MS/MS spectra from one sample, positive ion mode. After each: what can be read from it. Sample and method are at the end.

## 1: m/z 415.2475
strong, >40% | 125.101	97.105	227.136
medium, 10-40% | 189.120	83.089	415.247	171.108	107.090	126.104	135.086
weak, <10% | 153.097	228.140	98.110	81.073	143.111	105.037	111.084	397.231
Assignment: Ion formula probably C23H36NaO5+. This ion alone may not settle the call. Some main peaks are unassigned, so the spectrum may be mixed. RT 294 s.

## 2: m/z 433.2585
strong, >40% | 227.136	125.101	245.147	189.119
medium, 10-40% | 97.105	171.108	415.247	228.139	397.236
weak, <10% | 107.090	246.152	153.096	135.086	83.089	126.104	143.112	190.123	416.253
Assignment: Losses from the precursor: H2O to 415.247, 2 H2O to 397.236. No formula scored well. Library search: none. RT 294 s.

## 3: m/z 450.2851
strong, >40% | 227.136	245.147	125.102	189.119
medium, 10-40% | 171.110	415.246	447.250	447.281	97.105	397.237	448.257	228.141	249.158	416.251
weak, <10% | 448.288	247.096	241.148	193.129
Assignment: Losses from the precursor: H2O + NH3 to 415.246. No formula scored well. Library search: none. RT 295 s.

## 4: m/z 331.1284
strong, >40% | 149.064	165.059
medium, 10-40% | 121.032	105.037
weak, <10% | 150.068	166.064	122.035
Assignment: Ion formula probably C20H20NaO3+. This ion alone may not settle the call. Some main peaks are unassigned, so the spectrum may be mixed. RT 315 s.

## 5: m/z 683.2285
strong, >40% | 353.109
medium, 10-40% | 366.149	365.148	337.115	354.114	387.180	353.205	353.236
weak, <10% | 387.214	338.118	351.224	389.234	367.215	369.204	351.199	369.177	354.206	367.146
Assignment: Tentative formulas, best first: C30H39N2O16+ (100% of fragment height). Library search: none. RT 315 s.

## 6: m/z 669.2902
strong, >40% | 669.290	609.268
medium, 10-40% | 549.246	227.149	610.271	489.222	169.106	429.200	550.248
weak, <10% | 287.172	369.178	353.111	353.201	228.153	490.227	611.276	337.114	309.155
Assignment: Losses from the precursor: C2H4O2 to 609.268, C6H12O6 to 489.222. No formula scored well. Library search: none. RT 318 s.

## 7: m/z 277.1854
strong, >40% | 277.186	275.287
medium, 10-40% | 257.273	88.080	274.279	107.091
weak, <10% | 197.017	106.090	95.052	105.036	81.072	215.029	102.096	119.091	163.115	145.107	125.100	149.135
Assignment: No formula scored well. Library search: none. RT 319 s.

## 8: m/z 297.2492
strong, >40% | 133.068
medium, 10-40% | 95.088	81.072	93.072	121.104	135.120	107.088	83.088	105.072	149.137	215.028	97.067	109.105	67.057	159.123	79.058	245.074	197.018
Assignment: Fragments with one fitting formula: 97.067 C6H9O+, 83.088 C6H11+, 81.072 C6H9+. No formula scored well. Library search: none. RT 331 s.

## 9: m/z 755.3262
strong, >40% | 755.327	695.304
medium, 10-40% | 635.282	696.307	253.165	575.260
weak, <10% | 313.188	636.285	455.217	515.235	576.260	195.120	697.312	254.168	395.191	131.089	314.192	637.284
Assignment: Losses from the precursor: C2H4O2 to 695.304, C6H12O6 to 575.260. No formula scored well. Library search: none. RT 331 s.

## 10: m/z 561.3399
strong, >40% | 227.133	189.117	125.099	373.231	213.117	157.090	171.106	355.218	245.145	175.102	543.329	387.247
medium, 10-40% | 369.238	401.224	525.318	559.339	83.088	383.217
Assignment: Losses from the precursor: H2O to 543.329, 2 H2O to 525.318. No formula scored well. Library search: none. RT 332 s.

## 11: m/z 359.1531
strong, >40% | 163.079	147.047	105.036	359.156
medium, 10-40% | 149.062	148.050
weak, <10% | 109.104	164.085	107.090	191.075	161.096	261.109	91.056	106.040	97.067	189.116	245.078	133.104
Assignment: Tentative formulas, best first: C18H23N4O2S+ (83% of fragment height). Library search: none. RT 336 s.

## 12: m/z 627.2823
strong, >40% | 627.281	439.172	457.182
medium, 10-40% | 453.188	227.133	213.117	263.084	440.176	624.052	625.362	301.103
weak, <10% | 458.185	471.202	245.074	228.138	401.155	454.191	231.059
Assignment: Ion formula probably C29H48KO12+. RT 338 s.

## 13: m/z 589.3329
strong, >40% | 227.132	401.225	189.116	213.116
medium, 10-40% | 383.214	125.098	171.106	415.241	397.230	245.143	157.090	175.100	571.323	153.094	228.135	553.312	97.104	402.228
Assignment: Losses from the precursor: H2O to 571.323, 2 H2O to 553.312. No formula scored well. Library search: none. RT 339 s.

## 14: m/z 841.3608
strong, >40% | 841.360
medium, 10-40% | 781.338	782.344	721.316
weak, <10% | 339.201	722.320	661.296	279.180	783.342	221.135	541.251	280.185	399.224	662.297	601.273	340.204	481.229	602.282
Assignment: Losses from the precursor: C2H4O2 to 781.338, C6H12O6 to 661.296. No formula scored well. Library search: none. RT 343 s.

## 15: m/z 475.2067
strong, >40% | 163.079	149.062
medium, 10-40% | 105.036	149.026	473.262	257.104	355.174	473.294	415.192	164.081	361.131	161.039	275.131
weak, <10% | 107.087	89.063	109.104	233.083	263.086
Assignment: Fragments with one fitting formula: 107.087 C8H11+. No formula scored well. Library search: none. RT 343 s.

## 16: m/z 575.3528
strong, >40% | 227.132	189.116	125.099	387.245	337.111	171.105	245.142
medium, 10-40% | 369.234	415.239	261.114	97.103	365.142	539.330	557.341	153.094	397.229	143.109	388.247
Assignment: Losses from the precursor: H2O to 557.341, 2 H2O to 539.330. Fragments with one fitting formula: 97.103 C7H13+. No formula scored well. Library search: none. RT 344 s.

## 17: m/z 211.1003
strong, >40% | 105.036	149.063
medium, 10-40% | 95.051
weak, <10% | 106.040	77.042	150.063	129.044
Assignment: Fragments with one fitting formula: 95.051 C6H7O+. Tentative formulas, best first: C8H19O4S+ (88% of fragment height). Top candidate: [M+H]+ of C8H18O4S. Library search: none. RT 346 s.

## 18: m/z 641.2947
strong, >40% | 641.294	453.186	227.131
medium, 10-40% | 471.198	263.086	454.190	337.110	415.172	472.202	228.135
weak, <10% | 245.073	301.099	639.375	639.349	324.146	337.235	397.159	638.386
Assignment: Ion formula probably C30H50KO12+. RT 350 s.

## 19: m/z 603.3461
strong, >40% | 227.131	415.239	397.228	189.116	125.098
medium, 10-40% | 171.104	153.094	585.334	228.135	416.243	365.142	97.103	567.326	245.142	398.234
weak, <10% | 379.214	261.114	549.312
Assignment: Losses from the precursor: H2O to 585.334, 2 H2O to 567.326. Ion formula probably C30H51O12+. Some main peaks are unassigned, so the spectrum may be mixed. RT 351 s.

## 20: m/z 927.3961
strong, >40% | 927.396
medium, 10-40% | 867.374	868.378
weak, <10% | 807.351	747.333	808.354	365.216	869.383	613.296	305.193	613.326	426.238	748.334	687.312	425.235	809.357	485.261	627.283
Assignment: Losses from the precursor: C2H4O2 to 867.374, C6H12O6 to 747.333. No formula scored well. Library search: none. RT 355 s.

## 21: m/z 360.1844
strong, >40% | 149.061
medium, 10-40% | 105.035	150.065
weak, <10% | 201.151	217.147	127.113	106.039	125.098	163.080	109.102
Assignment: Ion formula probably C20H26NO5+. RT 362 s.

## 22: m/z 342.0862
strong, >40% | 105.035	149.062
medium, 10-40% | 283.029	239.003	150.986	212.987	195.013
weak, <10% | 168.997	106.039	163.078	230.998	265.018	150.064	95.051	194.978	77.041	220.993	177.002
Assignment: Fragments with one fitting formula: 95.051 C6H7O+. No formula scored well. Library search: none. RT 362 s.

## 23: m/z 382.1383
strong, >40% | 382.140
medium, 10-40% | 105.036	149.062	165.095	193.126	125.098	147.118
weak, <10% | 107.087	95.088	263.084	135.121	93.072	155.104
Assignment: Fragments with one fitting formula: 107.087 C8H11+, 93.072 C7H9+. Tentative formulas, best first: C21H18F2N3O2+ (87% of fragment height). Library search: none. RT 366 s.

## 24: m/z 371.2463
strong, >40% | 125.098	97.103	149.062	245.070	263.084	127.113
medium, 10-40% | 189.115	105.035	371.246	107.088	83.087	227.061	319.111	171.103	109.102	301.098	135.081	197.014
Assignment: Fragments with one fitting formula: 125.098 C8H13O+, 107.088 C8H11+, 97.103 C7H13+, 83.087 C6H11+. Tentative formulas, best first: C20H35O6+ (68% of fragment height). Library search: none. RT 370 s.

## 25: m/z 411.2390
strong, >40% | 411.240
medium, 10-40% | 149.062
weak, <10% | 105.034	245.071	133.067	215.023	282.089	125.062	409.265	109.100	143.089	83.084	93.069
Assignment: Ion formula probably C20H36NaO7+. RT 370 s.

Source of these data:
Source: Homo sapiens
Mass spectrometer: maXis
Preparation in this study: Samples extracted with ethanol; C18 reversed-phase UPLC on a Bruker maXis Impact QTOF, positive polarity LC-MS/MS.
Sample metadata: material: oral cavity swab; method: C18 RP-UPLC maXis Impact positive mode; clinical group: healthy late preterm infant
MassIVE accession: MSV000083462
